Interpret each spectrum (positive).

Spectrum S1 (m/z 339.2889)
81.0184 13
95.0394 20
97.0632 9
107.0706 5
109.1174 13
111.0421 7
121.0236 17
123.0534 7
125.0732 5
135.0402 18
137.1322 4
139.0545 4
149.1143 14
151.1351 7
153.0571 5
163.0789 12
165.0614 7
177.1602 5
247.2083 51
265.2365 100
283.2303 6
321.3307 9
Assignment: Ion formula probably C21H39O3+. This scan alone may not settle the call. Retention time: 3680 s.

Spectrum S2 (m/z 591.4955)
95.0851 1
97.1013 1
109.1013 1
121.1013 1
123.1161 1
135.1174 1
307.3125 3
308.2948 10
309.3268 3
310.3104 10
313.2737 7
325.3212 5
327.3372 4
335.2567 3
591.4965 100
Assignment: Ion formula probably C35H68NaO5+. Retention time: 3661 s.

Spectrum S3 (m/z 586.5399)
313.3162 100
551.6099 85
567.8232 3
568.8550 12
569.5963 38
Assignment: Ion formula probably C35H72NO5+. This scan alone may not settle the call. Much of the strong signal is not assigned to this ion. Retention time: 3658 s.

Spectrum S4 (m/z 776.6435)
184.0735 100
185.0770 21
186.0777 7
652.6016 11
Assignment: Ion formula probably C44H89NO7P+. What was isolated is the M+2 isotope of that ion. (p = 0.51). Retention time: 3684 s.

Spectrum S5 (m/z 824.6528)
183.9475 78
184.9765 2
641.6281 18
683.6582 58 C46H85NO2+•
764.7966 9
765.6404 100 C46H88NO5P+•
Assignment: Ion formula probably C48H91NO7P+. This scan alone may not settle the call. (p = 0.70). Retention time: 3654 s.

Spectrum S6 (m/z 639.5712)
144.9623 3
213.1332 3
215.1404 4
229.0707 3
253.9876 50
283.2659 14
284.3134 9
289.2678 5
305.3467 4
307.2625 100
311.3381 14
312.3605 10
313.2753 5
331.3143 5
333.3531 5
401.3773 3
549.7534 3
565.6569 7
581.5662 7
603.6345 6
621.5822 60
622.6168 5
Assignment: Ion formula probably C43H75O3+. This scan alone may not settle the call. Retention time: 3631 s.

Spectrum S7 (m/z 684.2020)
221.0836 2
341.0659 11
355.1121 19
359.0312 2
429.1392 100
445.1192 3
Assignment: Reads as siloxane background ion. This scan alone may not settle the call. (p = 0.93). Retention time: 3671 s.

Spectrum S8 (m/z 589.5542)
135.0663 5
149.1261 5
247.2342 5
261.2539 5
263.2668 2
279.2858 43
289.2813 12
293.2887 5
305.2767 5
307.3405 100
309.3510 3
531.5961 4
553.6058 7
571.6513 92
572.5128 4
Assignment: The ion is C39H73O3+. This scan alone may not settle the call. Much of the strong signal is not assigned to this ion. Retention time: 3636 s.

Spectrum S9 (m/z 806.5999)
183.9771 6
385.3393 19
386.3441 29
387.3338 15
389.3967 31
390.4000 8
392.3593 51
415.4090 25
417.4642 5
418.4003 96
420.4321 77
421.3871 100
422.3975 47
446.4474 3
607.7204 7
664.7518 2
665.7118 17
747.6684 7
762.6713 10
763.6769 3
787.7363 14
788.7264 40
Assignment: Ion formula probably C47H83NO7P+. What was isolated is the M+2 isotope of that ion. Retention time: 3637 s.

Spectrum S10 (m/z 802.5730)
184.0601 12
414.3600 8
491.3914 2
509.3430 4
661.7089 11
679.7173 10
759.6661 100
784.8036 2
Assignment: Ion formula probably C45H82NNaO7P+. This scan alone may not settle the call. Much of the strong signal is not assigned to this ion. Retention time: 3623 s.

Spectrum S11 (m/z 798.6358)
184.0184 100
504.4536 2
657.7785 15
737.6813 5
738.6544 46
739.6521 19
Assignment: Ion formula probably C46H89NO7P+. Much of the strong signal is not assigned to this ion. Retention time: 3672 s.

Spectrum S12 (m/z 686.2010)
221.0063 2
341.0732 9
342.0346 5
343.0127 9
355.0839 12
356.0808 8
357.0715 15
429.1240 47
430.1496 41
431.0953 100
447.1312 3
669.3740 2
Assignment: Reads as siloxane background ion. This scan alone may not settle the call. (p = 0.93). Retention time: 3673 s.

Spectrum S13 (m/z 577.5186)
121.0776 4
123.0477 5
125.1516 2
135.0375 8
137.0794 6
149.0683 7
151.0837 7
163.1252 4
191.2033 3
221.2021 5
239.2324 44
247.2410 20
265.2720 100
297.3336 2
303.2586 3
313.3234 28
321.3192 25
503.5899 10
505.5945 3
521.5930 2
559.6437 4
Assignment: The ion is C37H69O4+. This scan alone may not settle the call. Retention time: 3673 s.

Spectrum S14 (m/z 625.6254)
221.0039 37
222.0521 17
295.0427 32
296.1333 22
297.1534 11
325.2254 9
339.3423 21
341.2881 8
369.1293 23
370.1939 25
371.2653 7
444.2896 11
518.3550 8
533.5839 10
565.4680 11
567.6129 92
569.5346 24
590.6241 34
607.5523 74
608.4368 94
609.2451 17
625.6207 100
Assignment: Reads as inorganic or metal-containing ion. This scan alone may not settle the call. (p = 0.78). Retention time: 3632 s.

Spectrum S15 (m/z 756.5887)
339.2900 5 C21H39O3+
367.3443 25
390.2799 100 C27H36NO+
418.3126 31
615.6027 9
738.6691 15
Assignment: Ion formula probably C43H83NO7P+. Class: Glycerophospholipids. (p = 0.84). Retention time: 3640 s.

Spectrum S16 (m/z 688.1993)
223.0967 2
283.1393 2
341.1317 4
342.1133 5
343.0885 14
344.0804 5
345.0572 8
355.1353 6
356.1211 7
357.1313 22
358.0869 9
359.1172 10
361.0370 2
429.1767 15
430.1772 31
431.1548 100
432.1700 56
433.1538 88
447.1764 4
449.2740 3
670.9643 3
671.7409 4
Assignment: Formula candidates: C29H39NO16P+ (score 0.21, explains 92%); C34H35NNaO13+ (score 0.16, explains 89%). Retention time: 3676 s.

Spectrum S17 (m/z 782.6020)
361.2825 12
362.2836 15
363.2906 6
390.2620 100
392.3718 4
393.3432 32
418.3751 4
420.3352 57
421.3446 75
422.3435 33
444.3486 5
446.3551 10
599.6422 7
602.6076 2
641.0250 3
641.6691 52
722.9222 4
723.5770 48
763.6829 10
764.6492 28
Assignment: Ion formula probably C45H85NO7P+. This scan alone may not settle the call. Retention time: 3684 s.

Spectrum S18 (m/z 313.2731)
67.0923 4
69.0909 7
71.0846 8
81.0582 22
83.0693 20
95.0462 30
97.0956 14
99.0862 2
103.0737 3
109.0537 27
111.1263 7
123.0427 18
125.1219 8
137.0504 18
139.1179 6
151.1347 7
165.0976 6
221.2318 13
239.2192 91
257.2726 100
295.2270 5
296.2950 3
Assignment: Ion formula probably C19H37O3+. This scan alone may not settle the call. Much of the strong signal is not assigned to this ion. Retention time: 3660 s.

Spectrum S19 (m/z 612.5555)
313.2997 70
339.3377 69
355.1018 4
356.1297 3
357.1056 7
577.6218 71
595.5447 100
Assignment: Ion formula probably C37H74NO5+. This scan alone may not settle the call. Much of the strong signal is not assigned to this ion. Retention time: 3671 s.

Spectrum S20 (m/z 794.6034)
93.0696 3
95.0853 6 C7H11+
97.0646 4
97.1010 3
109.1011 5 C8H13+
111.1169 2
121.1012 7 C9H13+
123.1169 2
135.1170 5 C10H15+
146.9819 100 C2H5NaO4P+
149.1326 2
184.0735 50
264.2687 8 C18H34N+
265.2713 6
279.2684 6 C19H35O+
307.2996 28 C21H39O+
389.3051 5 C25H41O3+
417.3368 3
589.5554 21
611.5381 19
735.5297 81 C41H77NaO7P+ (C3H9N lost)
794.6043 9 C44H86NNaO7P+ (precursor)
Assignment: A weak lead: PC O-36:2, C44H86NO7P, [M+Na]+. (p = 0.66). Retention time: 3663 s.

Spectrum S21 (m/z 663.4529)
439.2031 14 C26H32O4P+
495.2657 100 C30H40O4P+ (C12H24 lost)
551.3287 74 C34H48O4P+ (C8H16 lost)
607.3911 21 C38H56O4P+ (C4H8 lost)
663.4525 2 C42H64O4P+ (precursor)
Assignment: Likely Tris(2,4-di-tert-butylphenyl)phosphate, CC(C)(C)c1ccc(OP(=O)(Oc2ccc(C(C)(C)C)cc2C(C)(C)C)Oc2ccc(C(C)(C)C)cc2C(C)(C)C)c(C(C)(C)C)c1 or a close isomer (C42H63O4P, [M+H]+). Class: Organic phosphoric acids and derivatives. (p = 0.75). Retention time: 3644 s.
Chance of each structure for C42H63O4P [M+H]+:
- Tris(2,4-di-tert-butylphenyl)phosphate, CC(C)(C)c1ccc(OP(=O)(Oc2ccc(C(C)(C)C)cc2C(C)(C)C)Oc2ccc(C(C)(C)C)cc2C(C)(C)C)c(C(C)(C)C)c1, p=40%
- tris(3,5-ditert-butylphenyl) phosphate, CC(C)(C)c1cc(OP(=O)(Oc2cc(C(C)(C)C)cc(C(C)(C)C)c2)Oc2cc(C(C)(C)C)cc(C(C)(C)C)c2)cc(C(C)(C)C)c1, p=4%
- something else, p=56%

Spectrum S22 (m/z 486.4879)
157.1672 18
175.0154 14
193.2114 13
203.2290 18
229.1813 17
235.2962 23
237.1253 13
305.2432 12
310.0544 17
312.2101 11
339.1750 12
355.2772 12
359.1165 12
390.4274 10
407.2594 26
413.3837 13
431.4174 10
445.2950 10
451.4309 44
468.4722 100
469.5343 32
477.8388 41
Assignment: Ion formula probably C30H64NO3+. Retention time: 3681 s.

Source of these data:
Organism: Homo sapiens
Instrument: LTQ Orbitrap Velos
Preparation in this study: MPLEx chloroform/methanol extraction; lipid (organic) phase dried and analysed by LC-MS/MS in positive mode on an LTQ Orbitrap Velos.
Method: lipidomics, positive mode
Time: 3 hours
Treatment: MERS-CoV expressing RFP infection
Material: Calu-3 2B4 cells
Data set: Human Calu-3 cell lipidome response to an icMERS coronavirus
